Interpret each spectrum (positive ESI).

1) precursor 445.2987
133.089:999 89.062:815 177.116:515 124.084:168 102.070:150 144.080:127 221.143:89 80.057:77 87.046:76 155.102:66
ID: Fragments with one fitting formula: 144.080 C10H10N+. Formula: undetermined. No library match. Eluted at 3.8 min.

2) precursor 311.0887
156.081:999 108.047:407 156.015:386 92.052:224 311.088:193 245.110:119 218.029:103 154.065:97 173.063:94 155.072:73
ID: Fragments with one fitting formula: 156.081 C11H10N+. Tentative formulas, best first: C14H19N2O2S2+ (88% of fragment height). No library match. Eluted at 3.8 min.

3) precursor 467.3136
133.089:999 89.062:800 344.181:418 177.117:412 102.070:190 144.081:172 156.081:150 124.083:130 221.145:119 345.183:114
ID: Fragments with one fitting formula: 156.081 C11H10N+, 144.081 C10H10N+. Formula: undetermined. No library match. Eluted at 3.8 min.

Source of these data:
Species: Homo sapiens
Acquired on: maXis
Preparation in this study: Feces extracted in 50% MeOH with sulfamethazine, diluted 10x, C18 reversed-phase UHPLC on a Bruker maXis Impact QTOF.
Extract: 50% methanol
Method: C18 RP-UHPLC, Bruker maXis Impact
Treatment: with buffer
Clinical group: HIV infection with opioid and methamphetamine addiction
Material: feces
Project: SEED - HNRC MIBI HIV fecal samples 04042019
Repository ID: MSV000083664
